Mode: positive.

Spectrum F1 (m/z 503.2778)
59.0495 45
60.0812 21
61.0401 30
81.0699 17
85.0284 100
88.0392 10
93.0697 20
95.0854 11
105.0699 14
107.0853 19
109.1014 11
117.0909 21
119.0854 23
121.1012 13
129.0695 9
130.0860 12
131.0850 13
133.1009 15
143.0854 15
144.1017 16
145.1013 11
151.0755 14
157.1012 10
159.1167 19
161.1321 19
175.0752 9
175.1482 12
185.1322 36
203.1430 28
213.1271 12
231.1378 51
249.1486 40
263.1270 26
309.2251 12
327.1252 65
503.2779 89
Small ions: 161.1321 C12H17+, 159.1167 C12H15+, 157.1012 C12H13+, 151.0755 C9H11O2+, 145.1013 C11H13+, 144.1017 C7H14NO2+, 143.0854 C11H11+, 133.1009 C10H13+, 131.0850 C10H11+, 130.0860 C6H12NO2+, 129.0695 C10H9+, 121.1012 C9H13+, 119.0854 C9H11+, 117.0909 C6H13O2+, 109.1014 C8H13+, 107.0853 C8H11+, 105.0699 C8H9+, 95.0854 C7H11+, 93.0697 C7H9+, 88.0392 C3H6NO2+, 85.0284 C4H5O2+, 81.0699 C6H9+, 60.0812 C3H10N+, 59.0495 C3H7O+. Candidate ion formulas, none certain: C24H43N2O7S+ (100% of fragment height). tR 184 s.

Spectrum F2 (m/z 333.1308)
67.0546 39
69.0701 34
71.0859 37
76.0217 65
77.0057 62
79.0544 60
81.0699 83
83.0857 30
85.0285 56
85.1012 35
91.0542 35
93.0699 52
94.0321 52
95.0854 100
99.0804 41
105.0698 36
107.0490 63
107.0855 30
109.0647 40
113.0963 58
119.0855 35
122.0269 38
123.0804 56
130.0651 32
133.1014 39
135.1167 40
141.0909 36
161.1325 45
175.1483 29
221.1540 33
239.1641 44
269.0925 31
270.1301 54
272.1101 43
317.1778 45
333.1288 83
Small ions: 161.1325 C12H17+, 141.0909 C8H13O2+, 135.1167 C10H15+, 133.1014 C10H13+, 130.0651 C9H8N+, 123.0804 C8H11O+, 119.0855 C9H11+, 113.0963 C7H13O+, 109.0647 C7H9O+, 107.0855 C8H11+, 107.0490 C7H7O+, 105.0698 C8H9+, 99.0804 C6H11O+, 95.0854 C7H11+, 93.0699 C7H9+, 91.0542 C7H7+, 85.1012 C6H13+, 85.0285 C4H5O2+, 83.0857 C6H11+, 81.0699 C6H9+, 79.0544 C6H7+, 71.0859 C5H11+, 69.0701 C5H9+, 67.0546 C5H7+. tR 202 s.

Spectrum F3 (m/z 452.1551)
61.0400 12
81.0699 4 C6H9+
85.0284 17 C4H5O2+
86.0965 16
123.0439 9 C7H7O2+
141.0180 12 C6H5O4+
213.0908 97 C14H13O2+
214.0944 5
223.1692 19
241.1799 7
275.1614 8
276.1588 100 C16H22NO3+
277.1749 7
Ion formula probably C21H26NO10+. tR 203 s.

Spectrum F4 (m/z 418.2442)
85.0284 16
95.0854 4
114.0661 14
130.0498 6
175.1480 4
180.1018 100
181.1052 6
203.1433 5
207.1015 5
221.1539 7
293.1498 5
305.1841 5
Small ions: 130.0498 C5H8NO3+, 114.0661 C4H8N3O+, 85.0284 C4H5O2+. Candidate ion formulas, none certain: C21H32N5O4+ (100% of fragment height). tR 205 s.

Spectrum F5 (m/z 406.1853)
81.0699 45 C6H9+
86.0964 15 C5H12N+
88.0393 4 C3H6NO2+
93.0698 8 C7H9+
95.0854 7 C7H11+
107.0854 8 C8H11+
112.0756 7 C6H10NO+
123.0439 4 C7H7O2+
133.1011 7 C10H13+
135.1167 42 C10H15+
139.0751 5 C8H11O2+
149.1324 10 C11H17+
152.1068 4 C9H14NO+
159.1166 11 C12H15+
177.1272 24 C12H17O+
189.0544 46 C11H9O3+
195.1378 40 C12H19O2+
233.0264 29
235.0418 4
274.1432 100 C16H20NO3+
275.1467 7
322.0741 6
406.1853 21 C21H28NO7+ (precursor)
Ion formula probably C21H28NO7+. tR 210 s.

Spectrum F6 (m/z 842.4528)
81.0700 21 C6H9+
86.0963 6
93.0698 23 C7H9+
95.0855 23 C7H11+
105.0698 35 C8H9+
107.0854 24 C8H11+
109.1008 8 C8H13+
117.0697 6 C9H9+
119.0854 18 C9H11+
121.1011 16 C9H13+
131.0856 24 C10H11+
133.1014 18 C10H13+
135.1163 7 C10H15+
145.1011 77 C11H13+
147.1172 9 C11H15+
149.1322 4 C11H17+
159.1168 36 C12H15+
161.1323 29 C12H17+
173.1327 6 C13H17+
175.1476 7 C13H19+
201.1635 100 C15H21+
219.1756 7
236.2008 6 C15H26NO+
288.1586 7 C17H22NO3+
298.1391 6
300.7998 5
528.7443 4
Ion formula probably C42H68NO16+. tR 220 s.

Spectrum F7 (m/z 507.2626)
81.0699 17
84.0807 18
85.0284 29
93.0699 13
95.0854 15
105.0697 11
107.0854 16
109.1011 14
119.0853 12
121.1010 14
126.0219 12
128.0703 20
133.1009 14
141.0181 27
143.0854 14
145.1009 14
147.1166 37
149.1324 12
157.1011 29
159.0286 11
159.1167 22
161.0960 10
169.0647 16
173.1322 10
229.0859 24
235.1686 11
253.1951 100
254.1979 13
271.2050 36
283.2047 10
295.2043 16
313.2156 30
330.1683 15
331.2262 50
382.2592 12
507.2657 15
Small ions: 173.1322 C13H17+, 159.1167 C12H15+, 157.1011 C12H13+, 149.1324 C11H17+, 147.1166 C11H15+, 145.1009 C11H13+, 143.0854 C11H11+, 133.1009 C10H13+, 128.0703 C6H10NO2+, 121.1010 C9H13+, 119.0853 C9H11+, 109.1011 C8H13+, 107.0854 C8H11+, 105.0697 C8H9+, 95.0854 C7H11+, 93.0699 C7H9+, 85.0284 C4H5O2+, 84.0807 C5H10N+, 81.0699 C6H9+. Candidate ion formulas, none certain: C25H39N4O5S+ (100% of fragment height). tR 222 s.

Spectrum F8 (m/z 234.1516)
55.0546 6 C4H7+
61.0110 22 C2H5S+
67.0545 12 C5H7+
69.0701 22 C5H9+
79.0543 11 C6H7+
81.0699 33 C6H9+
83.0491 7 C5H7O+
91.0540 13 C7H7+
93.0698 29 C7H9+
95.0854 23 C7H11+
97.0647 13 C6H9O+
97.1011 22 C7H13+
105.0698 19 C8H9+
107.0854 15 C8H11+
109.1011 17 C8H13+
111.1166 11 C8H15+
119.0855 11 C9H11+
121.1010 36 C9H13+
125.0961 6 C8H13O+
129.0726 8 C7H13S+
131.0853 18
133.0647 10
133.1010 16 C10H13+
139.1116 100 C9H15O+ (C2H9NOS lost)
145.1010 30
147.1168 8 C11H15+ (H9NO2S lost)
157.1222 25 C9H17O2+ (C2H7NS lost)
159.1167 16
169.1011 7
173.0959 13
187.1122 12
187.1479 87
188.1513 25
215.1070 10
215.1427 13
217.1256 84 C11H21O2S+ (NH3 lost)
Ion formula probably C11H24NO2S+. tR 223 s.

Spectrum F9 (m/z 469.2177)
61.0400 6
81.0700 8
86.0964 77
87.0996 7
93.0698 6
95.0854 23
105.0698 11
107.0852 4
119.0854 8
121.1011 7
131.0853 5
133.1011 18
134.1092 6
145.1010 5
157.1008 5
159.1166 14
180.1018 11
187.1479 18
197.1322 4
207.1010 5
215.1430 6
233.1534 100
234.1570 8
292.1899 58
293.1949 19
Small ions: 159.1166 C12H15+, 133.1011 C10H13+, 131.0853 C10H11+, 121.1011 C9H13+, 119.0854 C9H11+, 105.0698 C8H9+, 95.0854 C7H11+, 93.0698 C7H9+, 86.0964 C5H12N+, 81.0700 C6H9+. Candidate ion formulas, none certain: C22H33N2O9+ (97% of fragment height). tR 227 s.

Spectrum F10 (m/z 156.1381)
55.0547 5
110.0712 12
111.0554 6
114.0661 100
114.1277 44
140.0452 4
Ion formula probably C9H18NO+. Possibly formed in the source. Much of the strong signal is not assigned to this ion. tR 230 s.

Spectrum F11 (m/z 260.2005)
55.0547 12 C4H7+
61.0401 19
67.0544 7 C5H7+
69.0701 12 C5H9+
79.0543 15 C6H7+
81.0700 28 C6H9+
84.0444 20 C4H6NO+
91.0541 12 C7H7+
93.0699 36 C7H9+
95.0854 25 C7H11+
102.0004 12
105.0698 39 C8H9+
107.0857 32 C8H11+
108.0808 7 C7H10N+
109.0760 11
109.1011 18 C8H13+
119.0854 35 C9H11+
120.0809 7 C8H10N+
121.1011 25 C9H13+
125.0960 63 C8H13O+
131.0855 23 C10H11+
133.1011 25 C10H13+
134.0448 7
145.1011 51 C11H13+
147.1169 14 C11H15+
159.1165 32 C12H15+
161.1323 27 C12H17+ (C5H9NO lost)
173.1326 7 C13H17+ (C4H9NO lost)
179.1427 7 C12H19O+ (C5H7N lost)
199.1883 35
200.1104 100
201.1636 32 C15H21+ (C2H5NO lost)
207.1382 18
218.1219 12
224.1104 18
260.2008 36 C17H26NO+ (precursor)
Ion formula probably C17H26NO+. tR 233 s.

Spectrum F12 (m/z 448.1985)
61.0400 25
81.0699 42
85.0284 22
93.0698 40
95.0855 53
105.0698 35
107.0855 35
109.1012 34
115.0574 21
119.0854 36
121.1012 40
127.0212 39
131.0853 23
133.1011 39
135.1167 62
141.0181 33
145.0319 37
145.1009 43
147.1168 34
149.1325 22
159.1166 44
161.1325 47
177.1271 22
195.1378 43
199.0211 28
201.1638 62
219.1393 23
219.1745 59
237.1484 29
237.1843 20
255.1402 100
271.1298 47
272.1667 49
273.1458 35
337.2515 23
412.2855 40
Precursor loses C6H8O6 to 272.1667. Small ions: 161.1325 C12H17+, 159.1166 C12H15+, 149.1325 C11H17+, 147.1168 C11H15+, 145.1009 C11H13+, 135.1167 C10H15+, 133.1011 C10H13+, 131.0853 C10H11+, 121.1012 C9H13+, 119.0854 C9H11+, 109.1012 C8H13+, 107.0855 C8H11+, 105.0698 C8H9+, 95.0855 C7H11+, 93.0698 C7H9+, 85.0284 C4H5O2+, 81.0699 C6H9+. Candidate ion formulas, none certain: C20H34NO8S+ (86% of fragment height). tR 233 s.

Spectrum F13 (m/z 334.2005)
57.0703 6 C4H9+
60.0812 10 C3H10N+
85.0284 100 C4H5O2+
145.1011 20 C11H13+
173.0960 31 C12H13O+
191.1065 8 C12H15O2+
275.1272 9 C16H19O4+ (C3H9N lost)
334.2008 34 C19H28NO4+ (precursor)
Tentatively the lipid CAR 12:5 (C19H27NO4, [M+H]+). tR 236 s.

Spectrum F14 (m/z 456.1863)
61.0401 5
69.0702 11 C5H9+
81.0700 18 C6H9+
85.0285 5 C4H5O2+
91.0541 8 C7H7+
95.0855 16 C7H11+
105.0698 10 C8H9+
107.0854 5 C8H11+
109.1012 8 C8H13+
114.0663 5
117.0697 14 C9H9+
119.0855 5 C9H11+
121.1012 5 C9H13+
131.0855 10 C10H11+
135.0438 11 C8H7O2+
145.1013 7 C11H13+
147.1170 6 C11H15+
149.0596 22 C9H9O2+
161.0596 9 C10H9O2+
165.0546 23 C9H9O3+
189.0906 5 C12H13O2+
201.1636 11 C15H21+
203.1798 8 C15H23+
217.1222 6 C14H17O2+
227.1061 6 C15H15O2+
245.1170 100 C15H17O3+
246.1199 9
263.1273 88 C15H19O4+
264.1306 6
279.1362 32
280.1387 11
447.3435 5
Likely formula C21H26O10 ([M+NH4]+, ion C21H30NO10+). tR 236 s.

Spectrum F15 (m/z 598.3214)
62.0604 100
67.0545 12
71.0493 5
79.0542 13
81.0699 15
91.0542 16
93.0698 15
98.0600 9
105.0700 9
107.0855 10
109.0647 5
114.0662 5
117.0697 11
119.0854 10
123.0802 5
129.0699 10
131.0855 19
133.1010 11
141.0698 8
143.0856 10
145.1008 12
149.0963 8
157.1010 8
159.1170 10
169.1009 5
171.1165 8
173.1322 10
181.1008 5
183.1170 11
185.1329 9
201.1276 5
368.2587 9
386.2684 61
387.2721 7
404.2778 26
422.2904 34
Precursor loses C6H8O6 to 422.2904. Candidate ion formulas, none certain: C30H48NO11+ (100% of fragment height). If C30H48NO11+: peaks explained: 422.2904 C24H40NO5+, 404.2778 C24H38NO4+, 386.2684 C24H36NO3+, 368.2587 C24H34NO2+, 201.1276 C14H17O+, 185.1329 C14H17+, 183.1170 C14H15+, 181.1008 C14H13+, 173.1322 C13H17+, 171.1165 C13H15+, 169.1009 C13H13+, 159.1170 C12H15+, 157.1010 C12H13+, 149.0963 C10H13O+, 145.1008 C11H13+, 143.0856 C11H11+, 141.0698 C11H9+, 133.1010 C10H13+, 131.0855 C10H11+, 129.0699 C10H9+, 123.0802 C8H11O+, 119.0854 C9H11+, 117.0697 C9H9+, 109.0647 C7H9O+, 107.0855 C8H11+, 105.0700 C8H9+, 93.0698 C7H9+, 91.0542 C7H7+, 81.0699 C6H9+, 79.0542 C6H7+, 71.0493 C4H7O+, 67.0545 C5H7+. tR 237 s.

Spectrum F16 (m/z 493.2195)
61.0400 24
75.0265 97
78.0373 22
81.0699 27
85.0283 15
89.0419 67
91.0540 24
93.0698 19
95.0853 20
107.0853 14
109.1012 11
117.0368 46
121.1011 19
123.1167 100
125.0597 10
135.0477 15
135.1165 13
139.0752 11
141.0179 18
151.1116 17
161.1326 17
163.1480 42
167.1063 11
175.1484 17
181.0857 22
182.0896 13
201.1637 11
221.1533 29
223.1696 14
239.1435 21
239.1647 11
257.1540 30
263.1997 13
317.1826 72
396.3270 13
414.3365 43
Small ions: 163.1480 C12H19+, 161.1326 C12H17+, 151.1116 C10H15O+, 135.1165 C10H15+, 125.0597 C7H9O2+, 123.1167 C9H15+, 121.1011 C9H13+, 109.1012 C8H13+, 107.0853 C8H11+, 95.0853 C7H11+, 93.0698 C7H9+, 91.0540 C7H7+, 85.0283 C4H5O2+, 81.0699 C6H9+. tR 238 s.

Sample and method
Sample origin: Homo sapiens
Acquired on: Q Exactive
Clinical group: no diabetes, overweight
Material: urine
Method: C18 RP-UHPLC, positive mode, Q Exactive
Project: IIN - Seed Urine Data
